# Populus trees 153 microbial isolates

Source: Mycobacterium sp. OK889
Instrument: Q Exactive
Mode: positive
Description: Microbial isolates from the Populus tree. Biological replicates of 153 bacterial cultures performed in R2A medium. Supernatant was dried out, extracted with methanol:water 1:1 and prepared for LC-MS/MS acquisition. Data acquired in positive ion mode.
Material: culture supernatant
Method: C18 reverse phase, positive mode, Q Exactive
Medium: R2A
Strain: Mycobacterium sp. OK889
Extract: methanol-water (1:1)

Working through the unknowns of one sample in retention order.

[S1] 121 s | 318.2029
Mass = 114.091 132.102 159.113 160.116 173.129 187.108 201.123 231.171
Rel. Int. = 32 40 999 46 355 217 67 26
assignment = - [C6H14NO2+] [C7H15N2O2+] - [C8H17N2O2+] [C8H15N2O3+] [C9H17N2O3+] -
What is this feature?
C14H28N3O5+; most likely C14H27N3O5 as [M+H]+. No structure assigned.
Chance of each structure for C14H27N3O5 [M+H]+: Ser-Val-Leu, CC(C)CC(NC(=O)C(NC(=O)C(N)CO)C(C)C)C(=O)O, p=25% | Ser-Val-Ile, CCC(C)C(NC(=O)C(NC(=O)C(N)CO)C(C)C)C(=O)O, p=12% | something else, p=63%

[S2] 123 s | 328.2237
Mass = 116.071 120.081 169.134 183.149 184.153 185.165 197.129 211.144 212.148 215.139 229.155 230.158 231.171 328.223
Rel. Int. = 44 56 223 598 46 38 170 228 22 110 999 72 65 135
assignment = [C5H10NO2+] - [C9H17N2O+] [C10H19N2O+] - - [C10H17N2O2+] [C11H19N2O2+] - [C10H19N2O3+] [C11H21N2O3+ (C5H9NO lost)] - [C11H23N2O3+ (C5H7NO lost)] [precursor]
Which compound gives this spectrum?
C16H30N3O4+; most likely C16H29N3O4 as [M+H]+. No structure assigned. Likely class: Carboxylic acids and derivatives.
Chance of each structure for C16H29N3O4 [M+H]+: Diprotin B, CC(C)CC(NC(=O)C1CCCN1C(=O)C(N)C(C)C)C(=O)O, p=19% | CCC(C)C(NC(=O)C1CCCN1C(=O)C(N)C(C)C)C(=O)O, p=9% | something else, p=72%

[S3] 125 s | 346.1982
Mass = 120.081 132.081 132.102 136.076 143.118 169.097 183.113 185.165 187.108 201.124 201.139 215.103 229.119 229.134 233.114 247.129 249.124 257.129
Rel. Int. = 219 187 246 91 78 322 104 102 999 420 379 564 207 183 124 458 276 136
assignment = - [C9H10N+] [C6H14NO2+] - [C7H15N2O+] [C8H13N2O2+] [C9H15N2O2+] [C10H21N2O+] [C8H15N2O3+] [C9H17N2O3+] [C13H17N2+] [C9H15N2O4+] [C10H17N2O4+] [C14H17N2O+] [C9H17N2O5+] [C10H19N2O5+ (C5H9NO lost)] [C13H17N2O3+ (C2H11NO3 lost)] [C15H17N2O2+ (H11NO4 lost)]
What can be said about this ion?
Tentatively Ile-Asp-Val, CCC(C)C(N)C(=O)NC(CC(=O)O)C(=O)NC(C(=O)O)C(C)C or a related isomer (C15H27N3O6, [M+H]+).

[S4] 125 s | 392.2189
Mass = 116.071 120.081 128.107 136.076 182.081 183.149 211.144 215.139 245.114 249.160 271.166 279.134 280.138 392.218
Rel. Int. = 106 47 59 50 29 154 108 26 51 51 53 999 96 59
assignment = [C5H10NO2+] - [C7H14NO+] - - [C10H19N2O+] [C11H19N2O2+] - [C10H17N2O5+] [C14H21N2O2+] [C13H23N2O4+] [C14H19N2O4+] - [precursor]
What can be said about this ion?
Tentatively Ile-Pro-Tyr, CCC(C)C(N)C(=O)N1CCCC1C(=O)NC(Cc1ccc(O)cc1)C(=O)O or a related isomer (C20H29N3O5, [M+H]+).
Chance of each structure for C20H29N3O5 [M+H]+: Ile-Pro-Tyr, CCC(C)C(N)C(=O)N1CCCC1C(=O)NC(Cc1ccc(O)cc1)C(=O)O, p=16% | Leu-Pro-Tyr, CC(C)CC(N)C(=O)N1CCCC1C(=O)NC(Cc1ccc(O)cc1)C(=O)O, p=11% | something else, p=73%

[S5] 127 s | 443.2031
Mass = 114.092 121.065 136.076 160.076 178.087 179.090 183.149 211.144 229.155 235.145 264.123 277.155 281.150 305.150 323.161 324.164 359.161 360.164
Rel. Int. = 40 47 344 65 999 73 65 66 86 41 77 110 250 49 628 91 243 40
assignment = [C6H12NO+] [C8H9O+] - [C10H10NO+] [C10H12NO2+] - [C10H19N2O+] [C11H19N2O2+] [C11H21N2O3+] [C13H19N2O2+] [C14H18NO4+] [C15H21N2O3+] [C14H21N2O4+] [C16H21N2O4+] [C16H23N2O5+] - [C19H23N2O5+ (CH8O4 lost)] -
Best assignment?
C20H31N2O9+; most likely C20H30N2O9 as [M+H]+. No structure assigned.

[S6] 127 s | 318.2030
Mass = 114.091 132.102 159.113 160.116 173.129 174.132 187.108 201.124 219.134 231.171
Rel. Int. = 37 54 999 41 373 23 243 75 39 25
assignment = - [C6H14NO2+] [C7H15N2O2+] - [C8H17N2O2+] - [C8H15N2O3+] [C9H17N2O3+] - -
Identity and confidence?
C14H28N3O5+; most likely C14H27N3O5 as [M+H]+. No structure assigned.
Chance of each structure for C14H27N3O5 [M+H]+: Ser-Val-Leu, CC(C)CC(NC(=O)C(NC(=O)C(N)CO)C(C)C)C(=O)O, p=25% | Ser-Val-Ile, CCC(C)C(NC(=O)C(NC(=O)C(N)CO)C(C)C)C(=O)O, p=12% | something else, p=63%

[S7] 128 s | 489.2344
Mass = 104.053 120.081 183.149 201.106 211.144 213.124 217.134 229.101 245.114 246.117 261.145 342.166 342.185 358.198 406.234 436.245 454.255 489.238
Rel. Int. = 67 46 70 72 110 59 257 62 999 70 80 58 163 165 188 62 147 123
assignment = - - [C10H19N2O+] - [C11H19N2O2+] [C10H17N2O3+] [C13H17N2O+] [C18H13+] [C10H17N2O5+] - [C11H21N2O5+] [C15H24N3O6+] [C22H22N4+•] [C16H28N3O6+] [C21H32N3O5+ (C3HNO2 lost)] - - [precursor]
Best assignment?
Best ion formula, uncertain: C24H33N4O7+.

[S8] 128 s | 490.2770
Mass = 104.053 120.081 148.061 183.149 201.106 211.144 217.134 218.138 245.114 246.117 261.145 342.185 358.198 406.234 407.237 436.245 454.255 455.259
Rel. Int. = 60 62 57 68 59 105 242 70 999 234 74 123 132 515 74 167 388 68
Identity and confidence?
Neutral losses: 2 H2O to 454.255, 3 H2O to 436.245. By mass alone: 148.061 C5H10NO4+.

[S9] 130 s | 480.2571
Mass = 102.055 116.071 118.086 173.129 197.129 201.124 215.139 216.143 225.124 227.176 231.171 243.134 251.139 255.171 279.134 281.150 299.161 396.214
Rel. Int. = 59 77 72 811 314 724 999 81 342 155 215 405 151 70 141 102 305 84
assignment = [C4H8NO2+] [C5H10NO2+] [C5H12NO2+] [C8H17N2O2+] [C10H17N2O2+] [C9H17N2O3+] [C10H19N2O3+] - [C11H17N2O3+] [C12H23N2O2+] [C11H23N2O3+] [C11H19N2O4+] [C13H19N2O3+] [C13H23N2O3+] - - [C14H23N2O5+] [C19H30N3O6+ (CH8O4 lost)]
Identity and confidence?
C20H38N3O10+; most likely C20H37N3O10 as [M+H]+. No structure assigned.

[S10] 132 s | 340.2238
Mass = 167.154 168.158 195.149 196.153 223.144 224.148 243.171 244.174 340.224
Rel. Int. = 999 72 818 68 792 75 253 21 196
assignment = [C10H19N2+] - [C11H19N2O+] - [C12H19N2O2+] - [C12H23N2O3+ (C5H7NO lost)] - [precursor]
What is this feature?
Best ion formula, uncertain: C17H30N3O4+.

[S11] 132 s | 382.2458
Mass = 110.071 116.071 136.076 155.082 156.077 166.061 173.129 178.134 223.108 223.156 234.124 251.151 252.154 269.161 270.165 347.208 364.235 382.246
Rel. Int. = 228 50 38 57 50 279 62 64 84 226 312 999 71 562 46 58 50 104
assignment = [C5H8N3+] [C5H10NO2+] - [C7H11N2O2+] [C6H10N3O2+] [C7H8N3O2+] [C8H17N2O2+] [C10H16N3+] [C11H15N2O3+] [C11H19N4O+] [C12H16N3O2+] [C12H19N4O2+] - [C12H21N4O3+] - [C18H27N4O3+ (H2O + NH3 lost)] [C18H30N5O3+ (H2O lost)] [precursor]
Identity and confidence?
Tentatively CCC(C)C(N)C(=O)NC(Cc1cnc[nH]1)C(=O)NC(CC(C)C)C(=O)O or a related isomer (C18H31N5O4, [M+H]+). Likely class: Polypeptides.

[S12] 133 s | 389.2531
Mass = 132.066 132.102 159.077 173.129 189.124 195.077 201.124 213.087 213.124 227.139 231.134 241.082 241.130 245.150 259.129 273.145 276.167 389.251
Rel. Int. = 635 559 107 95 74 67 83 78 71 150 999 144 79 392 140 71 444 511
assignment = [C5H10NO3+] [C6H14NO2+] [C6H11N2O3+] [C8H17N2O2+] [C8H17N2O3+] [C9H11N2O3+] [C9H17N2O3+] [C9H13N2O4+] [C10H17N2O3+] [C11H19N2O3+] [C10H19N2O4+] - [C10H17N4O3+] [C11H21N2O4+] [C11H19N2O5+] - [C10H22N5O4+] [precursor]
What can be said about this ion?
C16H33N6O5+; most likely C16H32N6O5 as [M+H]+. No structure assigned.

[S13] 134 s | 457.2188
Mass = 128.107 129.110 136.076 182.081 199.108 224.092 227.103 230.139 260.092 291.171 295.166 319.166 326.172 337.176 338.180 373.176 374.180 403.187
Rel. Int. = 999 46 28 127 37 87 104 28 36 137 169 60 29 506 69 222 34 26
assignment = [C7H14NO+] - - [C9H12NO3+] - [C11H14NO4+] [C10H15N2O4+] - - [C16H23N2O3+] [C15H23N2O4+] [C17H23N2O4+] - [C17H25N2O5+] - [C20H25N2O5+ (CH8O4 lost)] - -
Which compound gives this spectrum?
Best ion formula, uncertain: C21H33N2O9+.

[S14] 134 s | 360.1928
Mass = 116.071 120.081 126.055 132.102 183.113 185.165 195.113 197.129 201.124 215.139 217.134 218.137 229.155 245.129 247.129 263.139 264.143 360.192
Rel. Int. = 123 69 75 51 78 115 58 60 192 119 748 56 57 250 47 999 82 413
assignment = [C5H10NO2+] - [C6H8NO2+] [C6H14NO2+] [C9H15N2O2+] [C10H21N2O+] [C10H15N2O2+] [C10H17N2O2+] [C9H17N2O3+] [C10H19N2O3+] [C13H17N2O+] - [C11H21N2O3+] [C14H17N2O2+] - [C14H19N2O3+ (C5H7NO lost)] - [precursor]
Which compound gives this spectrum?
Tentatively Pro-Pro-Phe, O=C(O)C(Cc1ccccc1)NC(=O)C1CCCN1C(=O)C1CCCN1 or a related isomer (C19H25N3O4, [M+H]+).
Chance of each structure for C19H25N3O4 [M+H]+: Pro-Pro-Phe, O=C(O)C(Cc1ccccc1)NC(=O)C1CCCN1C(=O)C1CCCN1, p=54% | Pro-Phe-Pro, O=C(NC(Cc1ccccc1)C(=O)N1CCCC1C(=O)O)C1CCCN1, p=7% | Phe-Pro-Pro, NC(Cc1ccccc1)C(=O)N1CCCC1C(=O)N1CCCC1C(=O)O, p=3% | something else, p=36%

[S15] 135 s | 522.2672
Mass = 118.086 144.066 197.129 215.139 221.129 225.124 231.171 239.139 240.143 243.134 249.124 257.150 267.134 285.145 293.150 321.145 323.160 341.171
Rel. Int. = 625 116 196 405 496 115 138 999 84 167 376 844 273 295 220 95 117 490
assignment = [C5H12NO2+] [C6H10NO3+] [C10H17N2O2+] [C10H19N2O3+] [C12H17N2O2+] [C11H17N2O3+] [C11H23N2O3+] [C12H19N2O3+] - [C11H19N2O4+] [C13H17N2O3+] [C12H21N2O4+] [C13H19N2O4+] [C13H21N2O5+] - - - [C16H25N2O6+]
What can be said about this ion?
Best ion formula, uncertain: C22H40N3O11+.

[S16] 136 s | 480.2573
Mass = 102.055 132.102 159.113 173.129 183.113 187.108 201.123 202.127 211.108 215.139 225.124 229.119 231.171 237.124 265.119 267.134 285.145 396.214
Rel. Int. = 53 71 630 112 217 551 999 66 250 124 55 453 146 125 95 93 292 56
assignment = [C4H8NO2+] [C6H14NO2+] [C7H15N2O2+] [C8H17N2O2+] [C9H15N2O2+] [C8H15N2O3+] [C9H17N2O3+] - [C10H15N2O3+] [C10H19N2O3+] [C11H17N2O3+] [C10H17N2O4+] [C11H23N2O3+] [C12H17N2O3+] - - [C13H21N2O5+] [C19H30N3O6+ (CH8O4 lost)]
Which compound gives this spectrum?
C20H38N3O10+; most likely C20H37N3O10 as [M+H]+. No structure assigned.

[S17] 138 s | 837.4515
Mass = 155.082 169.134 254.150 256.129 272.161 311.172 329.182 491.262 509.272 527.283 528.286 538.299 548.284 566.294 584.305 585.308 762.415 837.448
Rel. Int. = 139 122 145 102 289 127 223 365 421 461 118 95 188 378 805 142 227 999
assignment = [C7H11N2O2+] [C9H17N2O+] [C12H20N3O3+] [C11H18N3O4+] [C12H22N3O4+] - - - [C23H37N6O7+] [C23H39N6O8+] - [C24H40N7O7+] - [C25H40N7O8+] [C25H42N7O9+] - - [precursor]
What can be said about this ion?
Best ion formula, uncertain: C42H61N8O10+. This ion alone may not settle the call.

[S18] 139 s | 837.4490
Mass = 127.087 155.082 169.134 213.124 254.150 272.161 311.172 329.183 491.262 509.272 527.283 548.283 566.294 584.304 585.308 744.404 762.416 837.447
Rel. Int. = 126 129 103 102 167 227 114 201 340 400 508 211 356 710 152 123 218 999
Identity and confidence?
Neutral losses: C2H5NO2 to 762.416. By mass alone: 169.134 C9H17N2O+, 155.082 C7H11N2O2+, 127.087 C6H11N2O+.

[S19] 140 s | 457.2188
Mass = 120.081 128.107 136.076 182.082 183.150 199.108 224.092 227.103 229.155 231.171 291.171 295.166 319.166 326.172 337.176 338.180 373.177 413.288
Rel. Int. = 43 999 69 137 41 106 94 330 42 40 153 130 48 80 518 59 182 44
assignment = - [C7H14NO+] - [C9H12NO3+] [C10H19N2O+] [C9H15N2O3+] [C11H14NO4+] [C10H15N2O4+] [C11H21N2O3+] [C11H23N2O3+] [C16H23N2O3+] [C15H23N2O4+] [C17H23N2O4+] - [C17H25N2O5+] - [C20H25N2O5+ (CH8O4 lost)] -
Identity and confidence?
Best ion formula, uncertain: C21H33N2O9+.

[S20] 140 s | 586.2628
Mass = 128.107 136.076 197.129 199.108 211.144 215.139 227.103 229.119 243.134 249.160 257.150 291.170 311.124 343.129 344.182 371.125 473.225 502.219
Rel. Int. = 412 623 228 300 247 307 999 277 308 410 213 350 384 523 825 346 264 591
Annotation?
By mass alone: 128.107 C7H14NO+.

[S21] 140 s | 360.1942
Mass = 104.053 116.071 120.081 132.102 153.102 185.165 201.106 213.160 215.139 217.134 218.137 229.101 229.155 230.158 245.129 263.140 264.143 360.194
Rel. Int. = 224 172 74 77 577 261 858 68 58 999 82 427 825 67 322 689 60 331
assignment = [C4H10NS+] [C5H10NO2+] - [C6H14NO2+] [C8H13N2O+] [C10H21N2O+] [C9H17N2OS+] [C11H21N2O2+] [C10H19N2O3+] [C13H17N2O+] - [C10H17N2O2S+] [C11H21N2O3+] - [C14H17N2O2+] [C14H19N2O3+ (C2H11NOS lost)] - [precursor]
What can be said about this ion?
C16H30N3O4S+; most likely C16H29N3O4S as [M+H]+. No structure assigned. A better scan would help confirm this.

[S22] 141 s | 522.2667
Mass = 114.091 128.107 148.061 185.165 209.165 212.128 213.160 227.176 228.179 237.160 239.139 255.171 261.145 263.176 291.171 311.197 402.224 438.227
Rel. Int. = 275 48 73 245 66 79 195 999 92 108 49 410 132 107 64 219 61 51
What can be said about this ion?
By mass alone: 148.061 C5H10NO4+, 114.091 C6H12NO+.

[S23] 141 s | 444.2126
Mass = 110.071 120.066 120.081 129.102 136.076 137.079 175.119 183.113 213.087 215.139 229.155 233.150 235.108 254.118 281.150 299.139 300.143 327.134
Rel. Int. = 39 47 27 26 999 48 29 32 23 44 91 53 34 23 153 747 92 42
assignment = - - - - - - - - - [C10H19N2O3+] [C11H21N2O3+] [C10H21N2O4+] - - [C14H21N2O4+] [C17H19N2O3+] - [C18H19N2O4+]
Which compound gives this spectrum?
Tentatively Tyr-Tyr-Val, CC(C)C(NC(=O)C(Cc1ccc(O)cc1)NC(=O)C(N)Cc1ccc(O)cc1)C(=O)O or a related isomer (C23H29N3O6, [M+H]+).
Chance of each structure for C23H29N3O6 [M+H]+: Tyr-Tyr-Val, CC(C)C(NC(=O)C(Cc1ccc(O)cc1)NC(=O)C(N)Cc1ccc(O)cc1)C(=O)O, p=55% | something else, p=45%

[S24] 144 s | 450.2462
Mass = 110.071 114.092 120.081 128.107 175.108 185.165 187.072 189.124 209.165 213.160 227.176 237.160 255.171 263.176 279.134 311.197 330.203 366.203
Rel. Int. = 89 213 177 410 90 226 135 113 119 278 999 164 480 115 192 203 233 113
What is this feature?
By mass alone: 128.107 C7H14NO+, 114.092 C6H12NO+, 110.071 C5H8N3+.

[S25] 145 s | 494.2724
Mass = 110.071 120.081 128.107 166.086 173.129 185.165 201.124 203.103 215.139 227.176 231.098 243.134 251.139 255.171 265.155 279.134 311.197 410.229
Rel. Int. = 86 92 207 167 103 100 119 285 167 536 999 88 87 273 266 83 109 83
assignment = [C5H8N3+] - [C7H14NO+] [C9H12NO2+] [C8H17N2O2+] [C10H21N2O+] [C9H17N2O3+] [C8H15N2O4+] [C10H19N2O3+] [C12H23N2O2+] [C9H15N2O5+] [C11H19N2O4+] [C13H19N2O3+] [C13H23N2O3+] [C14H21N2O3+] - [C16H27N2O4+] [C20H32N3O6+ (CH8O4 lost)]
Identity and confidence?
Best ion formula, uncertain: C21H40N3O10+. A better scan would help confirm this.
